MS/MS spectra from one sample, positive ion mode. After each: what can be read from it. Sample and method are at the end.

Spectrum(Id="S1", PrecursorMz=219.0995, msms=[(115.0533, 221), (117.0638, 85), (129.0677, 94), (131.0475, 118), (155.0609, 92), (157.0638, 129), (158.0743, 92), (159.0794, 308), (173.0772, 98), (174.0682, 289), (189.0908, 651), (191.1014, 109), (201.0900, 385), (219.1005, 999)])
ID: Tentative composition C13H15O3+. Retention 2.7 min.
Assigned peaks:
- 115.0533: C9H7+
- 129.0677: C10H9+ (loss of C3H6O3)
- 131.0475: C9H7O+ (loss of C4H8O2)
- 157.0638: C11H9O+ (loss of C2H6O2)
- 159.0794: C11H11O+ (loss of C2H4O2)
- 189.0908: C12H13O2+ (loss of CH2O)
- 201.0900: C13H13O2+ (loss of H2O)
- 219.1005: precursor

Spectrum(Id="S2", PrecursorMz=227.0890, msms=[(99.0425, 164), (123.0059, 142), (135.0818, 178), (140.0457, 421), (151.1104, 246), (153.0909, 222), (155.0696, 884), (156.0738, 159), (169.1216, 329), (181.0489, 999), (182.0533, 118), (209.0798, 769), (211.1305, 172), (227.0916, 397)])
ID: Tentative composition C11H15O5+. Retention 2.4 min.
Assigned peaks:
- 99.0425: C5H7O2+
- 153.0909: C9H13O2+ (loss of C2H2O3)
- 155.0696: C8H11O3+ (loss of C3H4O2)
- 181.0489: C9H9O4+ (loss of C2H6O)
- 209.0798: C11H13O4+ (loss of H2O)
- 227.0916: precursor
Chance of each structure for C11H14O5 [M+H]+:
- COc1cc(C(=O)CCO)cc(OC)c1O (38%)
- other (62%)

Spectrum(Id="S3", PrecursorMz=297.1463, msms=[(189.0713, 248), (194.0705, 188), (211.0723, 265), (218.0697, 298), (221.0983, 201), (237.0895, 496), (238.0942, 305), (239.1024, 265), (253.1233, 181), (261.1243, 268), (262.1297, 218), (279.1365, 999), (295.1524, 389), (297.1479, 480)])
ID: Tentative composition C19H21O3+. A better scan would help confirm this. Retention 2.8 min.
Assigned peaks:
- 211.0723: C14H11O2+ (loss of C5H10O)
- 237.0895: C16H13O2+ (loss of C3H8O)
- 253.1233: C17H17O2+ (loss of C2H4O)
- 261.1243: C19H17O+ (loss of 2 H2O)
- 279.1365: C19H19O2+ (loss of H2O)
- 297.1479: precursor

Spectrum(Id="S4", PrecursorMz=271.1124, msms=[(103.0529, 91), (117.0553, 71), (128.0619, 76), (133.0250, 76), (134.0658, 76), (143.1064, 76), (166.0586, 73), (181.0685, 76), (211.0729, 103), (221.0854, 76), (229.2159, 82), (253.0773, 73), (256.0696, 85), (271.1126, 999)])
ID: Tentative composition C11H20NaO6+. Another ion of the same compound would help confirm this. Retention 2.6 min.

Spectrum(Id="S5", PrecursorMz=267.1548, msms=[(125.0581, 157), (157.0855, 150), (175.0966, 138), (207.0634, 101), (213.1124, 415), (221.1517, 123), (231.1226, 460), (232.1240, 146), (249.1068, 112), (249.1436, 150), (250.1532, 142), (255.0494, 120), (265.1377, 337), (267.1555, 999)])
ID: Tentative composition C13H24NaO4+. A better scan would help confirm this. Retention 2.6 min.

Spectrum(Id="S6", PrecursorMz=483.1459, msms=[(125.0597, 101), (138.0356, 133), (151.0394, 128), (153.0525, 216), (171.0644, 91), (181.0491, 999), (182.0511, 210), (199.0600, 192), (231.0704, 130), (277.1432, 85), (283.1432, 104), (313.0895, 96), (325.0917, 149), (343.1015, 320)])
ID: Tentative composition C22H27O12+. Another ion of the same compound would help confirm this. Retention 2.8 min.
Assigned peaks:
- 125.0597: C7H9O2+
- 151.0394: C8H7O3+
- 153.0525: C8H9O3+
- 171.0644: C8H11O4+
- 181.0491: C9H9O4+
- 199.0600: C9H11O5+
- 231.0704: C6H15O9+
- 277.1432: C16H21O4+
- 313.0895: C14H17O8+
- 325.0917: C15H17O8+
- 343.1015: C15H19O9+

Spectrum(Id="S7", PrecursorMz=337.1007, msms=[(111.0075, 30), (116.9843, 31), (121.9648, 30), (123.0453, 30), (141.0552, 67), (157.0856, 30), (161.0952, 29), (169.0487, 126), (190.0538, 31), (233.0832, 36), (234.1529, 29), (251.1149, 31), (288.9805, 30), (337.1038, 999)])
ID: Tentative composition C18H18NaO5+. Another ion of the same compound would help confirm this. Retention 2.0 min.

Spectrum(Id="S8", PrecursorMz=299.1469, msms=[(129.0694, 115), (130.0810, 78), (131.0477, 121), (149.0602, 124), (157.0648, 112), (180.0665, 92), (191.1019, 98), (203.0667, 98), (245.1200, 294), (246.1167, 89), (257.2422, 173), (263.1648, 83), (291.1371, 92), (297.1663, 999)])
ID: Tentative composition C15H23O6+. A better scan would help confirm this. Some main peaks are unassigned, so the spectrum may be mixed. Retention 2.5 min.

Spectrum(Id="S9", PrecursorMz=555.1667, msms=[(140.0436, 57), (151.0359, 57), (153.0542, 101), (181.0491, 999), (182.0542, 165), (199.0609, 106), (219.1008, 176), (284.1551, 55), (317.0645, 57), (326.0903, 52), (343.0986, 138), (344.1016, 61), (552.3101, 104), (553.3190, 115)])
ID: Tentative composition C25H31O14+. Retention 2.7 min.
Assigned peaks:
- 153.0542: C8H9O3+
- 181.0491: C9H9O4+
- 199.0609: C9H11O5+
- 219.1008: C13H15O3+
- 317.0645: C16H13O7+

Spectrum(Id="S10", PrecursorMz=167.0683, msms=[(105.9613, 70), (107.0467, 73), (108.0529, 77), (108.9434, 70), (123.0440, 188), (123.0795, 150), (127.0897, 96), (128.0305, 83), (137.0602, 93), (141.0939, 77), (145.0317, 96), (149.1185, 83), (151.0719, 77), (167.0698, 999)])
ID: Tentative composition C9H11O3+. A better scan would help confirm this. Retention 2.2 min.

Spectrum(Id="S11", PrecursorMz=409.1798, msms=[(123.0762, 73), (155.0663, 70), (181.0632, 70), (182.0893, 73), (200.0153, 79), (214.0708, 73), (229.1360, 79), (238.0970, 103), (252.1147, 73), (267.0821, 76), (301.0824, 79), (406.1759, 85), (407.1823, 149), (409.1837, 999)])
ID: Tentative composition C19H30NaO8+. Another ion of the same compound would help confirm this. Retention 2.3 min.

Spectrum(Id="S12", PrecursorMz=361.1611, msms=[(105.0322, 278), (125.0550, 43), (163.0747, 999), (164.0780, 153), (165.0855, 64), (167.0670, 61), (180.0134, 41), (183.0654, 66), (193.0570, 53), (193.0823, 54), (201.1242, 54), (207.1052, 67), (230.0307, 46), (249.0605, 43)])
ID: Tentative composition C20H25O6+. Retention 2.6 min.
Assigned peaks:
- 105.0322: C7H5O+
- 163.0747: C10H11O2+
- 183.0654: C9H11O4+
- 201.1242: C14H17O+

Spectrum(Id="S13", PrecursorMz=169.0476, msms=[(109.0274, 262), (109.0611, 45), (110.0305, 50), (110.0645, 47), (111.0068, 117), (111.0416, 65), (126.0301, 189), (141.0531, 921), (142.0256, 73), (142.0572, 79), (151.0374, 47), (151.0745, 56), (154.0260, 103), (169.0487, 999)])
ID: Ion C8H9O4+, likely [M+H]+ of C8H8O4; structure open. Retention 2.0 min.
Assigned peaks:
- 109.0274: C6H5O2+ (loss of C2H4O2)
- 111.0068: C5H3O3+ (loss of C3H6O)
- 111.0416: C6H7O2+ (loss of C2H2O2)
- 141.0531: C7H9O3+ (loss of CO)
- 151.0374: C8H7O3+ (loss of H2O)
- 169.0487: precursor
Chance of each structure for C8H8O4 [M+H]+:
- 2,6-Dimethoxyquinone, COC1=CC(=O)C=C(OC)C1=O (30%)
- 2,5-Dimethoxy-1,4-benzoquinone, COC1=CC(=O)C(OC)=CC1=O (17%)
- 4,5-dimethoxycyclohexa-3,5-diene-1,2-dione, COC1=CC(=O)C(=O)C=C1OC (9%)
- 3,5-dimethoxycyclohexa-3,5-diene-1,2-dione, COC1=CC(=O)C(=O)C(OC)=C1 (5%)
- other (39%)

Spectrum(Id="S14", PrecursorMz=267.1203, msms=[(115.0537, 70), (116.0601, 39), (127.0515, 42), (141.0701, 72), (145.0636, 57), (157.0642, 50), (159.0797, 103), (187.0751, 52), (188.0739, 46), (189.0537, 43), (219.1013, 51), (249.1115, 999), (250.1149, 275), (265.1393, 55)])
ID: Tentative composition C14H19O5+. A better scan would help confirm this. Retention 2.8 min.
Assigned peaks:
- 115.0537: C9H7+
- 141.0701: C11H9+
- 145.0636: C10H9O+
- 157.0642: C11H9O+
- 159.0797: C11H11O+
- 187.0751: C12H11O2+ (loss of C2H8O3)
- 189.0537: C11H9O3+ (loss of C3H10O2)
- 219.1013: C13H15O3+ (loss of CH4O2)
- 249.1115: C14H17O4+ (loss of H2O)

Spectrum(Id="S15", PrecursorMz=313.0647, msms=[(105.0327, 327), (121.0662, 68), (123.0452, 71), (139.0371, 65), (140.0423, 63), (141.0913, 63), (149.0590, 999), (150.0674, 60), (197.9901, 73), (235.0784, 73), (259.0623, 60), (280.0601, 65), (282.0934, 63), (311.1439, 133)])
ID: Tentative composition C15H14NaO6+. Another ion of the same compound would help confirm this. Retention 2.0 min.
Assigned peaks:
- 105.0327: C7H5O+
- 123.0452: C7H7O2+
- 149.0590: C9H9O2+

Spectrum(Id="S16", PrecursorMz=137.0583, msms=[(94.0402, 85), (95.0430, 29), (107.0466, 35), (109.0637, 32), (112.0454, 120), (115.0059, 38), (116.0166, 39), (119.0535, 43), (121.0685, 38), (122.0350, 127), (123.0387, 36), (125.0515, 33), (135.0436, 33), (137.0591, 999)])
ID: Tentative composition C8H9O2+. A better scan would help confirm this. Retention 2.1 min.

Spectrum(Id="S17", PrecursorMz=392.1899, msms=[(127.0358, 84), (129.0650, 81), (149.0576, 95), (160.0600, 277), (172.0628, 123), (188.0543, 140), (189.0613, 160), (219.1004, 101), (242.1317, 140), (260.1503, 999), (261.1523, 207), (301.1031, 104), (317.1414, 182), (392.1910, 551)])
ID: Ion C18H26N5O5+, likely [M+H]+ of C18H25N5O5; structure open. Likely class: Purine nucleosides. A better scan would help confirm this. Retention 2.8 min.
Assigned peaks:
- 129.0650: C5H9N2O2+
- 189.0613: C5H9N4O4+
- 219.1004: C13H15O3+
- 260.1503: C13H18N5O+
- 392.1910: precursor
Chance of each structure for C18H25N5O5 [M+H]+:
- CCCCCC(O)c1cnc2c3ncn(C4OC(CO)C(O)C4O)c3ncn12 (in silico) (16%)
- CCCCCC(O)C#Cc1nc(N)c2ncn(C3OC(CO)C(O)C3O)c2n1 (9%)
- other (75%)

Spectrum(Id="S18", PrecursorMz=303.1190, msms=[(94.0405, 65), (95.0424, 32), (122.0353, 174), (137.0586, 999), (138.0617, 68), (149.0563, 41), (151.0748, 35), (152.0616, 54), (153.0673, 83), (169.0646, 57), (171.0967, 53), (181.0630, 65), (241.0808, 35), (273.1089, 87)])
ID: Ion C17H19O5+, likely [M+H]+ of C17H18O5; structure open. Retention 2.1 min.
Assigned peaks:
- 137.0586: C8H9O2+
- 153.0673: C12H9+
- 169.0646: C12H9O+
- 181.0630: C13H9O+
- 273.1089: C16H17O4+ (loss of CH2O)

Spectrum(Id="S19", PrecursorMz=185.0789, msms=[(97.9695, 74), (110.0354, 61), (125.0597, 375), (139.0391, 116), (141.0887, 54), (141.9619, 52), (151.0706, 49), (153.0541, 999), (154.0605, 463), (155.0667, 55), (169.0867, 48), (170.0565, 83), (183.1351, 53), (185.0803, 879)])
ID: Likely 3,4,5-Trimethoxyphenol, COc1cc(O)cc(OC)c1OC or a close isomer (C9H12O4, [M+H]+). Retention 2.2 min.
Assigned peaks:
- 125.0597: C7H9O2+ (loss of C2H4O2)
- 139.0391: C7H7O3+ (loss of C2H6O)
- 141.0887: C8H13O2+ (loss of CO2)
- 153.0541: C8H9O3+ (loss of CH4O)
- 185.0803: precursor
Chance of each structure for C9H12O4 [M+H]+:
- 3,4,5-Trimethoxyphenol, COc1cc(O)cc(OC)c1OC (17%)
- 2,4,5-trimethoxyphenol, COc1cc(OC)c(OC)cc1O (15%)
- 2,3,5-trimethoxyphenol, COc1cc(O)c(OC)c(OC)c1 (4%)
- 2,4,6-Trimethoxyphenol, COc1cc(OC)c(O)c(OC)c1 (4%)
- other (60%)

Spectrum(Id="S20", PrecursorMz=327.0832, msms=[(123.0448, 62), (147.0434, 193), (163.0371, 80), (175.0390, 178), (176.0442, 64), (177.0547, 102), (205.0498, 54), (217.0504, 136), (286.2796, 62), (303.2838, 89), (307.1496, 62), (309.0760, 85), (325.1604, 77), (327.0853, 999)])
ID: Tentative composition C18H15O6+. A better scan would help confirm this. Retention 2.6 min.

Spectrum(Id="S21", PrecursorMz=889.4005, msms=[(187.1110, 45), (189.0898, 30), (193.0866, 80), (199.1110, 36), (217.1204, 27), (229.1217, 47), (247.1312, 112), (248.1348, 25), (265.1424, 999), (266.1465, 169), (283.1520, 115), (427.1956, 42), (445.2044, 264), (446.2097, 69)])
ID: Tentative composition C42H65O20+. Retention 2.5 min.
Assigned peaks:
- 187.1110: C13H15O+
- 193.0866: C11H13O3+
- 229.1217: C15H17O2+
- 247.1312: C15H19O3+
- 265.1424: C15H21O4+
- 283.1520: C15H23O5+
- 427.1956: C21H31O9+
- 445.2044: C21H33O10+

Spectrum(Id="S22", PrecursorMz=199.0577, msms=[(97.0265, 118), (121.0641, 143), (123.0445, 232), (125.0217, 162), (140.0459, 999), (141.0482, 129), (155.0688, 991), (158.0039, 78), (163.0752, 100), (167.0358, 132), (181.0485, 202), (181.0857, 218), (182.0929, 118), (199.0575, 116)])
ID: [M+H]+ of C9H10O5; best candidate, uncertain: Syringic acid, COc1cc(C(=O)O)cc(OC)c1O. Retention 2.3 min.
Assigned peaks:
- 97.0265: C5H5O2+
- 121.0641: C8H9O+ (loss of CH2O4)
- 123.0445: C7H7O2+ (loss of C2H4O3)
- 125.0217: C6H5O3+ (loss of C3H6O2)
- 155.0688: C8H11O3+ (loss of CO2)
- 181.0485: C9H9O4+ (loss of H2O)
- 199.0575: precursor
Chance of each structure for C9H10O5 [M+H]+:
- Syringic acid, COc1cc(C(=O)O)cc(OC)c1O (58%)
- other (42%)

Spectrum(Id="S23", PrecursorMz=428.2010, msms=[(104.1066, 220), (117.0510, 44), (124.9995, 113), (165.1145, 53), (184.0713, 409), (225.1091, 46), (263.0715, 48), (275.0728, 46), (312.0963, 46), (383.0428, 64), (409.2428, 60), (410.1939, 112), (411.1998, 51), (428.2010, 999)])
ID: A weak lead: LPC 9:1;O2, C17H34NO9P, [M+H]+. A better scan would help confirm this. Retention 2.6 min.
Assigned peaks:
- 104.1066: C5H14NO+
- 124.9995: C2H6O4P+
- 184.0713: C5H15NO4P+
- 225.1091: C12H17O4+
- 312.0963: C14H19NO5P+
- 410.1939: C17H33NO8P+ (loss of H2O)
- 428.2010: precursor

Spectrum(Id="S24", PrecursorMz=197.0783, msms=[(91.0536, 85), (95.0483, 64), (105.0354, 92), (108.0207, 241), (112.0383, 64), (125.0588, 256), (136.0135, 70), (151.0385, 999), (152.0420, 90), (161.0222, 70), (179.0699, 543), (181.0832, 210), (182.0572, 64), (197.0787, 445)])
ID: Ion C10H13O4+, likely [M+H]+ of C10H12O4; structure open. Retention 2.2 min.
Assigned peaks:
- 91.0536: C7H7+
- 95.0483: C6H7O+
- 125.0588: C7H9O2+ (loss of C3H4O2)
- 151.0385: C8H7O3+ (loss of C2H6O)
- 179.0699: C10H11O3+ (loss of H2O)
- 197.0787: precursor
Chance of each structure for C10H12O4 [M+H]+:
- beta-Hydroxypropiovanillone, COc1cc(C(=O)CCO)ccc1O (34%)
- Ethyl vanillate, CCOC(=O)c1ccc(O)c(OC)c1 (5%)
- 2,4'-dihydroxy-3'-methoxypropiophenone, COc1cc(C(=O)C(C)O)ccc1O (3%)
- other (58%)

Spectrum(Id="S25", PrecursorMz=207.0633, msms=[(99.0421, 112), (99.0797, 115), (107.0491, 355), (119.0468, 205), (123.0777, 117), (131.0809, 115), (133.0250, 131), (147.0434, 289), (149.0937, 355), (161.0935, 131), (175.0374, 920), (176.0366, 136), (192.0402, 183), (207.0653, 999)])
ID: Tentative composition C11H11O4+. Retention 2.8 min.
Assigned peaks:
- 99.0421: C5H7O2+
- 107.0491: C7H7O+
- 119.0468: C8H7O+ (loss of C3H4O3)
- 147.0434: C9H7O2+ (loss of C2H4O2)
- 175.0374: C10H7O3+ (loss of CH4O)
- 207.0653: precursor
Chance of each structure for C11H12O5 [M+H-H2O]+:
- Sinapic acid, COc1cc(C=CC(=O)O)cc(OC)c1O (30%)
- other (70%)

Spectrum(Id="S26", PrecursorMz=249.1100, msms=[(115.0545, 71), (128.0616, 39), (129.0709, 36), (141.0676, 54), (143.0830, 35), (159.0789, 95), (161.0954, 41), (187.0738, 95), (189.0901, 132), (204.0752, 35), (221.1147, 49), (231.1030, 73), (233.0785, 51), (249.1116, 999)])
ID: Tentative composition C14H17O4+. A better scan would help confirm this. Retention 2.8 min.
Assigned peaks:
- 115.0545: C9H7+
- 129.0709: C10H9+
- 141.0676: C11H9+
- 143.0830: C11H11+
- 159.0789: C11H11O+ (loss of C3H6O3)
- 161.0954: C11H13O+ (loss of C3H4O3)
- 187.0738: C12H11O2+ (loss of C2H6O2)
- 189.0901: C12H13O2+ (loss of C2H4O2)
- 221.1147: C13H17O3+ (loss of CO)
- 231.1030: C14H15O3+ (loss of H2O)
- 233.0785: C13H13O4+ (loss of CH4)
- 249.1116: precursor

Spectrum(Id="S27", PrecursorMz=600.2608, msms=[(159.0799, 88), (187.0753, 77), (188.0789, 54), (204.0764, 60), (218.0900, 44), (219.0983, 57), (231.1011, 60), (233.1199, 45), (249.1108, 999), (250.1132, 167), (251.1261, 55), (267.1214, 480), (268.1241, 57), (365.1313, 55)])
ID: [M+NH4]+ of C28H38O13; a weak lead is Lyoniresinol 9'-glucoside, COc1cc(C2c3c(cc(OC)c(O)c3OC)CC(CO)C2COC2OC(CO)C(O)C(O)C2O)cc(OC)c1O or something close to it. Likely class: Lignan glycosides. Retention 2.7 min.
Assigned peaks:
- 159.0799: C11H11O+
- 187.0753: C12H11O2+
- 219.0983: C13H15O3+
- 231.1011: C14H15O3+
- 249.1108: C14H17O4+
- 251.1261: C14H19O4+
- 267.1214: C14H19O5+
Chance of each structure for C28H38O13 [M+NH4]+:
- Lyoniresinol 9'-glucoside, COc1cc(C2c3c(cc(OC)c(O)c3OC)CC(CO)C2COC2OC(CO)C(O)C(O)C2O)cc(OC)c1O (55%)
- Lyoniresinol 9-glucoside, COc1cc(C2c3c(cc(OC)c(O)c3OC)CC(COC3OC(CO)C(O)C(O)C3O)C2CO)cc(OC)c1O (17%)
- other (28%)

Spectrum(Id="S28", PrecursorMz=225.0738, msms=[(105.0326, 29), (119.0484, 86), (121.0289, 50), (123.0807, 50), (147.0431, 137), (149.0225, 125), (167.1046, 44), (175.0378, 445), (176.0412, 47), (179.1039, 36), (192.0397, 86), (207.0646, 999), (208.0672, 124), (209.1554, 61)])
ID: [M+H]+ of C11H12O5, probably Sinapic acid, COc1cc(C=CC(=O)O)cc(OC)c1O. Likely class: Cinnamic acids and derivatives. Retention 2.8 min.
Assigned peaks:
- 119.0484: C8H7O+
- 121.0289: C7H5O2+
- 123.0807: C8H11O+
- 147.0431: C9H7O2+ coumaroyl acylium
- 149.0225: C8H5O3+ (loss of C3H8O2)
- 175.0378: C10H7O3+ (loss of CH6O2)
- 207.0646: C11H11O4+ (loss of H2O)
Chance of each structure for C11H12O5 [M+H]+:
- Sinapic acid, COc1cc(C=CC(=O)O)cc(OC)c1O (89%)
- other (11%)

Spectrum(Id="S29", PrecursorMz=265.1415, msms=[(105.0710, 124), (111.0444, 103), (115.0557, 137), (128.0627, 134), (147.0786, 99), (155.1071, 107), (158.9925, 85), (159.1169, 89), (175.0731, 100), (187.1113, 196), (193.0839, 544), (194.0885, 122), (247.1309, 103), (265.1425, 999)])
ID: Tentative composition C15H21O4+. A better scan would help confirm this. Retention 2.5 min.
Assigned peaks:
- 105.0710: C8H9+
- 111.0444: C6H7O2+
- 147.0786: C10H11O+
- 155.1071: C9H15O2+
- 159.1169: C12H15+
- 175.0731: C11H11O2+ (loss of C4H10O2)
- 187.1113: C13H15O+ (loss of C2H6O3)
- 193.0839: C11H13O3+ (loss of C4H8O)
- 247.1309: C15H19O3+ (loss of H2O)
- 265.1425: precursor
Chance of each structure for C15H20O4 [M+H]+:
- Michelenolide, C=C1C(=O)OC2C1CCC1(C)OC1CCC1(C)OC21 (16%)
- 14-Hydroxy-Parthenolide, C=C1C(=O)OC2C1CCC(CO)=CCCC1(C)OC21 (5%)
- Ridentin, C=C1CCC2C(=C)C(=O)OC2C=C(C)C(O)CC1O (3%)
- other (76%)

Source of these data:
Organism or sample type: Homo sapiens
Acquired on: maXis
Material: skin swab
Project: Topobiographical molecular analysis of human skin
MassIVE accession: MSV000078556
